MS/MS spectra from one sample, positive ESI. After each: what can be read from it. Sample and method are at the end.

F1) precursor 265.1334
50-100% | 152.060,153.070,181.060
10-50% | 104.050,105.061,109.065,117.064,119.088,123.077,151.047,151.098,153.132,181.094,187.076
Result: Best ion formula, uncertain: C17H17N2O+. Much of the strong signal is not assigned to this ion. RT = 1597 s

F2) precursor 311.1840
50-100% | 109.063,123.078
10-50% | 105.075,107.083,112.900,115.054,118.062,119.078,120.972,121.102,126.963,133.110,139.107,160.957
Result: Fragments with one fitting formula: 121.102 C9H13+, 115.054 C9H7+. No confident formula. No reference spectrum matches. RT = 1646 s

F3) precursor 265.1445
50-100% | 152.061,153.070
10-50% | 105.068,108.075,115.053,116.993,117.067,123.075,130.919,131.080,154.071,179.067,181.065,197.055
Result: Best ion formula, uncertain: C15H21O4+. Much of the strong signal is not assigned to this ion. RT = 1617 s

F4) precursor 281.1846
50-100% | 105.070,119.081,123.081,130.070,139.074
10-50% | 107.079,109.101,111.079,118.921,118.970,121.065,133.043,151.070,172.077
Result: Fragments with one fitting formula: 119.081 C4H11N2O2+, 109.101 C8H13+, 105.070 C8H9+. No confident formula. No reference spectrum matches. RT = 1622 s

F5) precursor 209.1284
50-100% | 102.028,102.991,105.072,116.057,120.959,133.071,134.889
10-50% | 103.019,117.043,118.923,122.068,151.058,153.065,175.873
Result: Best ion formula, uncertain: C11H17N2O2+. This spectrum alone may not be enough to confirm it. Much of the strong signal is not assigned to this ion. RT = 1589 s

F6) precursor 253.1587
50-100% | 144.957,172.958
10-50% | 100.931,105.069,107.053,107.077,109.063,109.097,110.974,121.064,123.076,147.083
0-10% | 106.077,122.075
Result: No confident formula. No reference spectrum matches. RT = 1632 s

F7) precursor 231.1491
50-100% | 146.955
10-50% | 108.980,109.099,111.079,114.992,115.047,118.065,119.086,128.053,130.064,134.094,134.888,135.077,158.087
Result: Fragments with one fitting formula: 119.086 C9H11+, 118.065 C8H8N+. No confident formula. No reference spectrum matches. RT = 1559 s

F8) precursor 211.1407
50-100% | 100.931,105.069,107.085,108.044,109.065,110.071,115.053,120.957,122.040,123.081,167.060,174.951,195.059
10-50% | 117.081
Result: No confident formula. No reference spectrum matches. RT = 1582 s

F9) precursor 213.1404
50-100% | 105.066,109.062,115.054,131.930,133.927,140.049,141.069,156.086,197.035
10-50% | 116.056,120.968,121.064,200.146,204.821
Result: Fragments with one fitting formula: 115.054 C9H7+. No confident formula. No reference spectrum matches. RT = 1648 s

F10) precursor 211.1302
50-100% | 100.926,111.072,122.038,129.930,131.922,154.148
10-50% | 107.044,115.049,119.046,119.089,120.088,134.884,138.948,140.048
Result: No confident formula. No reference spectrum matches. RT = 1571 s

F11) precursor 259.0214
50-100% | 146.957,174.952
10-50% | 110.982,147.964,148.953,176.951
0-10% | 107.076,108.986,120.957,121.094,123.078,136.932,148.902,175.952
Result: Reads as inorganic or metal-containing ion. (p = 0.80). RT = 1651 s

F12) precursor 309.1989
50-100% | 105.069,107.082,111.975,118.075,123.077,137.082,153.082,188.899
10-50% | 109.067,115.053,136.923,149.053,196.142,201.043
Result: No confident formula. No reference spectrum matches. RT = 1607 s

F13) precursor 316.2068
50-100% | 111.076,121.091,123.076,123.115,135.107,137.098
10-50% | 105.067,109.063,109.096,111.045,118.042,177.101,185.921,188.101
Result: Fragments with one fitting formula: 111.045 C6H7O2+. No confident formula. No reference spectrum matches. RT = 1633 s

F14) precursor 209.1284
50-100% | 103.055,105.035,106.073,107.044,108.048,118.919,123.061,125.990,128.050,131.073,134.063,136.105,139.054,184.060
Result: Best ion formula, uncertain: C11H17N2O2+. Much of the strong signal is not assigned to this ion. RT = 1634 s

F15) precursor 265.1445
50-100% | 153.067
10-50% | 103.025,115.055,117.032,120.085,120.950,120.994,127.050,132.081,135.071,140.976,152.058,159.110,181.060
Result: Best ion formula, uncertain: C15H21O4+. A better scan would help confirm this. Much of the strong signal is not assigned to this ion. RT = 1552 s

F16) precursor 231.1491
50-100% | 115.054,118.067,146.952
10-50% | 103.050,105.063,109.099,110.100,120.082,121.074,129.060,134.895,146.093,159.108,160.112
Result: Best ion formula, uncertain: C14H19N2O+. Much of the strong signal is not assigned to this ion. RT = 1613 s

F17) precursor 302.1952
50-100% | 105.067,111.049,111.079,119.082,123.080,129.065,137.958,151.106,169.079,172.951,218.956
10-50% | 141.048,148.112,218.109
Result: Best ion formula, uncertain: C15H28NO5+. Much of the strong signal is not assigned to this ion. RT = 1637 s

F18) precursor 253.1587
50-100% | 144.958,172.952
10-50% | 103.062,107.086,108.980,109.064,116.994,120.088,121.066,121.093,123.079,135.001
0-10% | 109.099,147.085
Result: Fragments with one fitting formula: 121.066 C8H9O+, 107.086 C8H11+. No confident formula. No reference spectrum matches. RT = 1605 s

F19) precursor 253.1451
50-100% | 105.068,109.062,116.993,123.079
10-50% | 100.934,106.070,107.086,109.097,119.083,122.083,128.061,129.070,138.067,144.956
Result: Precursor loses C6H10O4 to 107.086. Fragments with one fitting formula: 107.086 C8H11+. No confident formula. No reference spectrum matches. RT = 1555 s

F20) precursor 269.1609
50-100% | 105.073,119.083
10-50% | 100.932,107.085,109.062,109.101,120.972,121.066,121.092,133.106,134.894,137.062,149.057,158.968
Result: Fragments with one fitting formula: 109.101 C8H13+. No confident formula. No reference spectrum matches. RT = 1564 s

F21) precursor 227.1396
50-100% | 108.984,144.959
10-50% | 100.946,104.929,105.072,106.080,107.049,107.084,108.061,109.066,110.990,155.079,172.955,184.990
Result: Best ion formula, uncertain: C11H19N2O3+. Another ion of the same compound would help confirm this. Much of the strong signal is not assigned to this ion. RT = 1630 s

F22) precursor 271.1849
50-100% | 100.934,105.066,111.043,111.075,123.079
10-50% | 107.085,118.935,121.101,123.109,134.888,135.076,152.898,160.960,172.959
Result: Fragments with one fitting formula: 121.101 C9H13+. No confident formula. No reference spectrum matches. RT = 1610 s

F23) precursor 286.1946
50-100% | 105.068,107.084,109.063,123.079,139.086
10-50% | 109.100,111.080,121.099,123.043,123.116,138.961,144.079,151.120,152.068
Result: No confident formula. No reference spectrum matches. RT = 1623 s

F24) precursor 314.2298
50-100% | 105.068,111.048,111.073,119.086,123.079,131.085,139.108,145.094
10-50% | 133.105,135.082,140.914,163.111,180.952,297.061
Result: No confident formula. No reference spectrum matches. RT = 1604 s

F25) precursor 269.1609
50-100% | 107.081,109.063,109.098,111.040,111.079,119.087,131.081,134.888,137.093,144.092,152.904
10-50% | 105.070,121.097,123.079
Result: Fragments with one fitting formula: 105.070 C8H9+. No confident formula. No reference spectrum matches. RT = 1598 s

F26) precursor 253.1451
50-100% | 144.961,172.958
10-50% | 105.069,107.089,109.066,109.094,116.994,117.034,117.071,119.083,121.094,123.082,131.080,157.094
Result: Fragments with one fitting formula: 117.071 C9H9+, 109.066 C7H9O+, 105.069 C8H9+. No confident formula. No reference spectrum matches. RT = 1616 s

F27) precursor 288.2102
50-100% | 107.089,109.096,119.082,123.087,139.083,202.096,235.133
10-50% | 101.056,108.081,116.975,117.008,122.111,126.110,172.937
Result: No confident formula. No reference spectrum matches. RT = 1576 s

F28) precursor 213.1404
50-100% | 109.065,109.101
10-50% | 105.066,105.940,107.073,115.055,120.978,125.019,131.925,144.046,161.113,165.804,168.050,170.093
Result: Fragments with one fitting formula: 115.055 C9H7+, 109.101 C8H13+. No confident formula. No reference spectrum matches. RT = 1579 s

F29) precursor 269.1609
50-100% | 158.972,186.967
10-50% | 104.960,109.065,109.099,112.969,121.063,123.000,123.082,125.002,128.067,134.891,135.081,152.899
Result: No confident formula. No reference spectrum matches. RT = 1650 s

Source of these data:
Listed for the study as a whole: rat, mouse
Mass spectrometer: 6530 QTOF/MS
Preparation in this study: Plasma samples from orally dosed animals analysed by LC-MS/MS on an Agilent 6530 QTOF.
Run details: time: 4 h; material: plasma
Data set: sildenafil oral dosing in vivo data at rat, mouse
